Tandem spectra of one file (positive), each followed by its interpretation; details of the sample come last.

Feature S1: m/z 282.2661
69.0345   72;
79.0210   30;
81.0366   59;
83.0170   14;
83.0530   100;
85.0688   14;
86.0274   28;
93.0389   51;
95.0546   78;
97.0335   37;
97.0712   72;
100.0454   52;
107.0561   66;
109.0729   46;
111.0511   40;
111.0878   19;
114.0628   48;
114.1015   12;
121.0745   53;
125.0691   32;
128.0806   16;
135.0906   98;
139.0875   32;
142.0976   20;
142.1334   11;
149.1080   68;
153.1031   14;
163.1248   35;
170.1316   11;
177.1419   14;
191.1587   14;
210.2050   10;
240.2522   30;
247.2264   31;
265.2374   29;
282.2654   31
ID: Small ions: 142.1334 C7H16N3+. Elutes at 5.9 min.

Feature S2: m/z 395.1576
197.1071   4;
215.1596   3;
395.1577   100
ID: Tentative composition C20H24N2NaO5+. This scan alone may not settle the call. Elutes at 5.6 min.
Annotated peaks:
  197.1071 C13H13N2+
  395.1577 C20H24N2NaO5+ precursor

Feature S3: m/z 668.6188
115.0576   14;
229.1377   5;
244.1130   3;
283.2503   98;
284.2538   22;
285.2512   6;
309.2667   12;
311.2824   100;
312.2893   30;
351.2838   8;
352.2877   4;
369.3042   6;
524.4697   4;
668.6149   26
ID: Tentative composition C41H82NO5+. This scan alone may not settle the call. Elutes at 6.5 min.
Annotated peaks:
  312.2893 C19H38NO2+
  668.6149 C41H82NO5+ precursor

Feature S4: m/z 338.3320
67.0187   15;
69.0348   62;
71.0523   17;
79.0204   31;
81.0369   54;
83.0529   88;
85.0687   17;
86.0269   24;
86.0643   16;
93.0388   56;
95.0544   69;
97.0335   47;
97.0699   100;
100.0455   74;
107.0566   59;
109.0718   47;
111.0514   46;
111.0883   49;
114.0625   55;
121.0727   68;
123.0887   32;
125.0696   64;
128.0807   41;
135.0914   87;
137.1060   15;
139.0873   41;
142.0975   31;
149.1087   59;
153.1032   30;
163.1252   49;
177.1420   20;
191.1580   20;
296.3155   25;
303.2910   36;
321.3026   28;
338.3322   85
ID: Small ions: 135.0914 C8H11N2+. Elutes at 6.8 min.

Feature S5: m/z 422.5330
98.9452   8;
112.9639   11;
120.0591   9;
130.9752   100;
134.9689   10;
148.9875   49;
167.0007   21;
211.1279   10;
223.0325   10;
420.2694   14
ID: Reads as inorganic or metal-containing ion. Elutes at 5.4 min.

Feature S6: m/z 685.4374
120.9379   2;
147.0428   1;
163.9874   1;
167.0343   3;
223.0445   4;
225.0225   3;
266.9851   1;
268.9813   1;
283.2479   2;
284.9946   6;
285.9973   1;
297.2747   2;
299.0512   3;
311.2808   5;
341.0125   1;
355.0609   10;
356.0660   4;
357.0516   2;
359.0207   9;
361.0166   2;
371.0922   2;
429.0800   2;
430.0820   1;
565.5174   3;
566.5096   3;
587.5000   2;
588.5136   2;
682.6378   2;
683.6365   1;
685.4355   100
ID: Ion formula C42H63NaO4P+; adduct and structure open. Another ion of the same compound would help confirm this. Elutes at 6.9 min.

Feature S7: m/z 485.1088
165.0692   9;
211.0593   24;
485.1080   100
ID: Reads as siloxane background ion. This scan alone may not settle the call. Elutes at 5.8 min.

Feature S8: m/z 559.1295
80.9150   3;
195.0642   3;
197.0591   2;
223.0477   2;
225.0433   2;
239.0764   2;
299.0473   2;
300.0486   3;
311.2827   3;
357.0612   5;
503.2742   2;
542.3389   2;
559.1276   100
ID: Tentative composition C26H25ClN6NaO3S+. This scan alone may not settle the call. Elutes at 6.2 min.
Annotated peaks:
  239.0764 C15H13NS+•
  559.1276 C26H25ClN6NaO3S+ precursor
Candidates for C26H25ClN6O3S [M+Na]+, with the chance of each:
  N#CCCN(C1CCCC1)S(=O)(=O)c1ccc(Nc2ncc3c(n2)-c2ccc(Cl)cc2NC(=O)C3)cc1, p=0.08
  [C-]#[N+]CCN(C1CCCC1)S(=O)(=O)c1ccc(Nc2ncc3c(n2)-c2ccc(Cl)cc2NC(=O)C3)cc1, p=0.03
  something else, p=0.89

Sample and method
Source given for the study: Skin microbe isolates
Acquired on: impact HD
Sample metadata: setting: human skin isolate; extract: SPE HLB, 100% MeOH elution; medium: TSB; material: culture extract of skin isolate
Data set: Human Skin Microbiome Isolates
